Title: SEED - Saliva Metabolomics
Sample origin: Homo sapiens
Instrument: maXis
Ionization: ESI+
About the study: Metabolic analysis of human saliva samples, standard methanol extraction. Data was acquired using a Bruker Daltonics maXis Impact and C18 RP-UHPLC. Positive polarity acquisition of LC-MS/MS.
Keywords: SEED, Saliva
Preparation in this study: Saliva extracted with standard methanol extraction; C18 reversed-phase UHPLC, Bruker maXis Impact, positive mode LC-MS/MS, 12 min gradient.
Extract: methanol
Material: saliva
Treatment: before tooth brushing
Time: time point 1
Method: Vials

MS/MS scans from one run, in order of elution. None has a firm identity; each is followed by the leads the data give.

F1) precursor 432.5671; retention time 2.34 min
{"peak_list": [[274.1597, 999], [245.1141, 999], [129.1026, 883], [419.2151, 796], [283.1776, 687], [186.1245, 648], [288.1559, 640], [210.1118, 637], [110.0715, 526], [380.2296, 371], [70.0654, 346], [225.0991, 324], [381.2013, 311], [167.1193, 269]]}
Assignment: Fragments with one fitting formula: 167.1193 C9H15N2O+, 70.0654 C4H8N+. Possible markers: 70.0654 (proline immonium). No formula scored well. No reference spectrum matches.

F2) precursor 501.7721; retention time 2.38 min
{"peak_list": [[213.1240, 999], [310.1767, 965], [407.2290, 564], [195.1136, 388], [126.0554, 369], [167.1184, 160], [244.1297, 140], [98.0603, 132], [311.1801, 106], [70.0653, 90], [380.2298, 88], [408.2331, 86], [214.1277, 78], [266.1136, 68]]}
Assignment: Fragments with one fitting formula: 70.0653 C4H8N+. No formula scored well. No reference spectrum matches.

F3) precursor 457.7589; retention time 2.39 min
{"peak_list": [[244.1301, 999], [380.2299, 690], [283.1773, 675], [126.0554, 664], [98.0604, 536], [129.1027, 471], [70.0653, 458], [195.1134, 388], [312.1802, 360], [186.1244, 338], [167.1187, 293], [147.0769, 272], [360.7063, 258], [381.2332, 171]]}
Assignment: Fragments with one fitting formula: 70.0653 C4H8N+. Possible markers: 70.0653 (proline immonium). No formula scored well. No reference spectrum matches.

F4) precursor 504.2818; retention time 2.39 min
{"peak_list": [[213.1242, 999, "C10H17N2O3+"], [310.1769, 853, "C15H24N3O4+"], [407.2294, 482, "C20H31N4O5+ loss of C5H7NO"], [195.1136, 368, "C10H15N2O2+"], [126.0553, 336, "C6H8NO2+"], [504.2816, 312, "C25H38N5O6+ precursor"], [311.1804, 156], [167.1186, 141, "C9H15N2O+"], [214.1272, 134], [98.0603, 133, "C5H8NO+"], [408.2324, 120], [70.0651, 71, "C4H8N+"], [116.0708, 65, "C5H10NO2+"], [196.1166, 47]]}
Assignment: [M+H]+ of C25H37N5O6; probably O=C(O)C1CCCN1C(=O)C1CCCN1C(=O)C1CCCN1C(=O)C1CCCN1C(=O)C1CCCN1 or a near isomer. Estimated probability 0.77.
Possible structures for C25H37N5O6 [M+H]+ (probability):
  0.77 O=C(O)C1CCCN1C(=O)C1CCCN1C(=O)C1CCCN1C(=O)C1CCCN1C(=O)C1CCCN1
  0.23 other

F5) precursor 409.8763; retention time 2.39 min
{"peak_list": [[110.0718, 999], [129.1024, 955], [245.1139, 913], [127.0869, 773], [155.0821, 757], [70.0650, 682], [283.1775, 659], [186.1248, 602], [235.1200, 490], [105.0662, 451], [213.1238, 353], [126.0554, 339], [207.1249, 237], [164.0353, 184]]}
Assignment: Fragments with one fitting formula: 70.0650 C4H8N+. Possible markers: 70.0650 (proline immonium). No formula scored well. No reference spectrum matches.

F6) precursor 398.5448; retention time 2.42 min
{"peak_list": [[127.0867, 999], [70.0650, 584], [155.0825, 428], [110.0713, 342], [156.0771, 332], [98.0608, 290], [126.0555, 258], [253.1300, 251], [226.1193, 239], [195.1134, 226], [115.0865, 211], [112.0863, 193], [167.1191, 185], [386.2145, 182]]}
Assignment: Fragments with one fitting formula: 115.0865 C5H11N2O+, 70.0650 C4H8N+. Possible markers: 70.0650 (proline immonium). No formula scored well. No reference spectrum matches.

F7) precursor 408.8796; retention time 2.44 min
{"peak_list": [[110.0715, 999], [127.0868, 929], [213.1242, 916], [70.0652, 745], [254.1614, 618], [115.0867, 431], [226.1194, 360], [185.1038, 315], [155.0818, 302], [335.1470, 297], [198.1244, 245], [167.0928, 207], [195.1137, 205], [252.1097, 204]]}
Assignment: Fragments with one fitting formula: 115.0867 C5H11N2O+, 70.0652 C4H8N+. Possible markers: 70.0652 (proline immonium). No formula scored well. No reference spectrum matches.

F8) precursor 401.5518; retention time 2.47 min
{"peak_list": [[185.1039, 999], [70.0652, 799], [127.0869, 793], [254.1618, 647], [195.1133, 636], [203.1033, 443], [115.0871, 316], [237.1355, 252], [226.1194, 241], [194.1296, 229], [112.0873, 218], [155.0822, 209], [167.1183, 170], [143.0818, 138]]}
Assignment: Fragments with one fitting formula: 115.0871 C5H11N2O+, 70.0652 C4H8N+. Possible markers: 70.0652 (proline immonium). No formula scored well. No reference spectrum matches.

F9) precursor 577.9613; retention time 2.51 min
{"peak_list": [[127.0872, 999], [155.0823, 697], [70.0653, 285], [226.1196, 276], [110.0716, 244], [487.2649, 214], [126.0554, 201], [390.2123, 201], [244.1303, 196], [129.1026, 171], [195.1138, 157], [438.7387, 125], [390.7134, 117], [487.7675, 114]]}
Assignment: Fragments with one fitting formula: 70.0653 C4H8N+. Possible markers: 70.0653 (proline immonium). No formula scored well. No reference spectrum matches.

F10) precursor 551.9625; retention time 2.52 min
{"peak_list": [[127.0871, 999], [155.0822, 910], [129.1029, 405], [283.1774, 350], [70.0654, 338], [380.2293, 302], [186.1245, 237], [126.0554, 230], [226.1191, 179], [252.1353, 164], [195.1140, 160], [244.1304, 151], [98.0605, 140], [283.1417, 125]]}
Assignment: Fragments with one fitting formula: 70.0654 C4H8N+. Possible markers: 70.0654 (proline immonium). No formula scored well. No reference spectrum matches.

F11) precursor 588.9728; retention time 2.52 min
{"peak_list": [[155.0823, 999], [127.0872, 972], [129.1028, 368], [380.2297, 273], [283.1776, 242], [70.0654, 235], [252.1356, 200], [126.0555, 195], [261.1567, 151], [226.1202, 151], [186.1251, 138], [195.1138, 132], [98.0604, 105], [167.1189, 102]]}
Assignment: Fragments with one fitting formula: 70.0654 C4H8N+. Possible markers: 70.0654 (proline immonium). No formula scored well. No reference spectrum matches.

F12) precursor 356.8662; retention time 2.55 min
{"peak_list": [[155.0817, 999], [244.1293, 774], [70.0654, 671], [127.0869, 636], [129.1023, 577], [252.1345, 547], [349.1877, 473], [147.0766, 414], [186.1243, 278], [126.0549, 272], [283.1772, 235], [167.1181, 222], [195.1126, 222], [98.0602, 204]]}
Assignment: Fragments with one fitting formula: 147.0766 C5H11N2O3+, 70.0654 C4H8N+. Possible markers: 70.0654 (proline immonium). No formula scored well. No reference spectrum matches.

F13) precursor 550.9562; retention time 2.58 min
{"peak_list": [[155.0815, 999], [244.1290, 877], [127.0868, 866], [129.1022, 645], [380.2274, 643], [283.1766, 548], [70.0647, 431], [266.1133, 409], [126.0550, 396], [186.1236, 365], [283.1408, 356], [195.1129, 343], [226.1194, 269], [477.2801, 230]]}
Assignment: Fragments with one fitting formula: 70.0647 C4H8N+. Possible markers: 70.0647 (proline immonium). No formula scored well. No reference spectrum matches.

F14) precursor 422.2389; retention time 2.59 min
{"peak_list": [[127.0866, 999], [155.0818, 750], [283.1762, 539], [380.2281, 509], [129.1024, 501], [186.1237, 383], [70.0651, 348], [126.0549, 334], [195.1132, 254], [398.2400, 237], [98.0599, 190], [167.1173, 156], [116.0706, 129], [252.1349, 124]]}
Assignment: Precursor loses C2H2O to 380.2281. Fragments with one fitting formula: 116.0706 C5H10NO2+, 70.0651 C4H8N+. Possible markers: 70.0651 (proline immonium). No formula scored well. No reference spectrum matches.

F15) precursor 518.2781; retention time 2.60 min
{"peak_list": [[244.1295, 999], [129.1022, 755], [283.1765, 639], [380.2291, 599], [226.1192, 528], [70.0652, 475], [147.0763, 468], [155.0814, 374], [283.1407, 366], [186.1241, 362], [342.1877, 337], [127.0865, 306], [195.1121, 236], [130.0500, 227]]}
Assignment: Fragments with one fitting formula: 147.0763 C5H11N2O3+, 130.0500 C5H8NO3+, 70.0652 C4H8N+. Possible markers: 70.0652 (proline immonium). No formula scored well. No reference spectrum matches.

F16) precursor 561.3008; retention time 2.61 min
{"peak_list": [[155.0816, 999, "C7H11N2O2+"], [407.2277, 550], [127.0867, 526, "C6H11N2O+"], [310.1759, 454], [252.1344, 415, "C12H18N3O3+"], [213.1240, 359, "C10H17N2O3+"], [349.1873, 309, "C17H25N4O4+"], [195.1130, 247, "C10H15N2O2+"], [244.1294, 199, "C10H18N3O4+"], [126.0556, 192, "C6H8NO2+"], [380.2290, 139, "C18H30N5O4+"], [408.2310, 128], [70.0653, 125, "C4H8N+"], [283.1757, 113]]}
Assignment: Likely formula C27H40N6O7 ([M+H]+, ion C27H41N6O7+). Class: Polypeptides. A better scan would help confirm this. Estimated probability 0.81.
Possible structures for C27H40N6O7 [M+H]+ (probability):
  0.30 NCC(=O)N1CCCC1C(=O)N1CCCC1C(=O)N1CCCC1C(=O)N1CCCC1C(=O)N1CCCC1C(=O)O
  0.70 other

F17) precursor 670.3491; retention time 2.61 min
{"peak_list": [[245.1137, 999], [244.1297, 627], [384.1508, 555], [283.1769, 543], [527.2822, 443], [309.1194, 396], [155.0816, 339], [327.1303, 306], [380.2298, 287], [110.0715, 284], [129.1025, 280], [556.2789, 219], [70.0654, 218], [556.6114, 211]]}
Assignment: Fragments with one fitting formula: 70.0654 C4H8N+. Possible markers: 70.0654 (proline immonium). No formula scored well. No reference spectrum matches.

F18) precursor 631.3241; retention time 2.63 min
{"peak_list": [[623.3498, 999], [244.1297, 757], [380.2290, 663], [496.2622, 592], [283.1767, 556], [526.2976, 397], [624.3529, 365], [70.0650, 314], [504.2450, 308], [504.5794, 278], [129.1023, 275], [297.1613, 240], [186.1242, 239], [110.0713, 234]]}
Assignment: Fragments with one fitting formula: 70.0650 C4H8N+. Possible markers: 70.0650 (proline immonium). No formula scored well. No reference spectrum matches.

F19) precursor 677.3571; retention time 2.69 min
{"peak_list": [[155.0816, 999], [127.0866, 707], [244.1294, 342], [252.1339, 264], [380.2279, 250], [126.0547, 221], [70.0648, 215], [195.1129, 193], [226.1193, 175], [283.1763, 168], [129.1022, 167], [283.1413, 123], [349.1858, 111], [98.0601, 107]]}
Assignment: Fragments with one fitting formula: 70.0648 C4H8N+. Possible markers: 70.0648 (proline immonium). No formula scored well. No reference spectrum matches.

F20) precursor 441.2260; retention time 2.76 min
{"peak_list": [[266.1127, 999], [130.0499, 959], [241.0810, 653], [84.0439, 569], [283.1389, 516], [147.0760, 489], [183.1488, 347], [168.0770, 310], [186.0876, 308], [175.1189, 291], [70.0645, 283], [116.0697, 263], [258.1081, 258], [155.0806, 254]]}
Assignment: Fragments with one fitting formula: 147.0760 C5H11N2O3+, 116.0697 C5H10NO2+, 70.0645 C4H8N+. Possible markers: 70.0645 (proline immonium). No formula scored well. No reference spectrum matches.

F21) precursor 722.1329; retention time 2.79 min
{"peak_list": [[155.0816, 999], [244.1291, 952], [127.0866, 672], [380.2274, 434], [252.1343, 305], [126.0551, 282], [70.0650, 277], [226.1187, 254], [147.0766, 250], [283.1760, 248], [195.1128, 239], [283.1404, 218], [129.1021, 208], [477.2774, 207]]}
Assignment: Fragments with one fitting formula: 147.0766 C5H11N2O3+, 70.0650 C4H8N+. Possible markers: 70.0650 (proline immonium). No formula scored well. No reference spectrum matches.

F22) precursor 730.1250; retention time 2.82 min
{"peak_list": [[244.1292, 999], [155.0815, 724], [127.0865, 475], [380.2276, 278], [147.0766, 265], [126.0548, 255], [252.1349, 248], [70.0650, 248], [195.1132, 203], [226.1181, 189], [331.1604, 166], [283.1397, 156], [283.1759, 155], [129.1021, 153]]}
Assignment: Fragments with one fitting formula: 70.0650 C4H8N+. Possible markers: 70.0650 (proline immonium). No formula scored well. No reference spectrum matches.

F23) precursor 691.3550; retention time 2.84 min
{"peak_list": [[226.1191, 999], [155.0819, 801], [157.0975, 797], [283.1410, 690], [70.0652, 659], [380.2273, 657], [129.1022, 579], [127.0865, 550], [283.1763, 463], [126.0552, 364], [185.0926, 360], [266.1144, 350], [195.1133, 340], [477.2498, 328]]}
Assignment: Fragments with one fitting formula: 70.0652 C4H8N+. Possible markers: 70.0652 (proline immonium). No formula scored well. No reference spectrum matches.

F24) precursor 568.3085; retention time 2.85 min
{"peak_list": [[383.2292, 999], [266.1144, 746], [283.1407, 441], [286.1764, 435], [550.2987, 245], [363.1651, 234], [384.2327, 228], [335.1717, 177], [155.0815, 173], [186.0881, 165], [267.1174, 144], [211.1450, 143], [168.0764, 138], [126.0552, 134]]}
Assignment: Precursor loses H2O to 550.2987. No formula scored well. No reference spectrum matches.

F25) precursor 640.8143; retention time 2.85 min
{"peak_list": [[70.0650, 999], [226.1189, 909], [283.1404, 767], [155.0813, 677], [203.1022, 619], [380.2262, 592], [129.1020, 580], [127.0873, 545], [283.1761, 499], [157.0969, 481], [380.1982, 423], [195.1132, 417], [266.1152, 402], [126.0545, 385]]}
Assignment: Fragments with one fitting formula: 70.0650 C4H8N+. Possible markers: 70.0650 (proline immonium). No formula scored well. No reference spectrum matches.

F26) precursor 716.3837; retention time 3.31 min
{"peak_list": [[496.2410, 999], [298.1775, 933], [500.3084, 821], [280.1672, 795, "C14H22N3O3+"], [383.1575, 787], [514.2520, 719], [627.3347, 613, "C28H47N6O10+ loss of C3H7NO2"], [185.0931, 590, "C8H13N2O3+"], [167.0824, 586, "C8H11N2O2+"], [365.1470, 546], [411.2612, 410], [478.2310, 407], [609.3247, 315, "C28H45N6O9+"], [716.3821, 304, "C31H54N7O12+ precursor"]]}
Assignment: Likely formula C31H53N7O12 ([M+H]+, ion C31H54N7O12+). Estimated probability 0.82.

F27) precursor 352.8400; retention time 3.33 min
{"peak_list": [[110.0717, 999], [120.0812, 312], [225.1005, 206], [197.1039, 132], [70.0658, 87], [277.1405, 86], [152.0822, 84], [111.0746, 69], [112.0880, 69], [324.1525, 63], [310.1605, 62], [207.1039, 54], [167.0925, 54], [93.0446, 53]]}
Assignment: Fragments with one fitting formula: 120.0812 C8H10N+, 70.0658 C4H8N+. Possible markers: 120.0812 (phenylalanine immonium). No formula scored well. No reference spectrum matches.

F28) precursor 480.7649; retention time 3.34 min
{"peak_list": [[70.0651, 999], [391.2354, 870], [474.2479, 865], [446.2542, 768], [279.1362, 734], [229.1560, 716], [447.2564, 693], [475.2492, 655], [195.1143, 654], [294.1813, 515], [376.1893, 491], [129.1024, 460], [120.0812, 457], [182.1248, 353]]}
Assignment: Fragments with one fitting formula: 120.0812 C8H10N+, 70.0651 C4H8N+. Possible markers: 120.0812 (phenylalanine immonium), 70.0651 (proline immonium). No formula scored well. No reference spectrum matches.

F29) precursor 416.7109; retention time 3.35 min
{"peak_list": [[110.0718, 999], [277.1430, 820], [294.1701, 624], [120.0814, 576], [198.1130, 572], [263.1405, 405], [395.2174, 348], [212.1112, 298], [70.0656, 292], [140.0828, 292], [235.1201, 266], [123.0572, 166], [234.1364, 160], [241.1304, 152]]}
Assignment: Fragments with one fitting formula: 120.0814 C8H10N+, 70.0656 C4H8N+. Possible markers: 120.0814 (phenylalanine immonium), 70.0656 (proline immonium). No formula scored well. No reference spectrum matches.
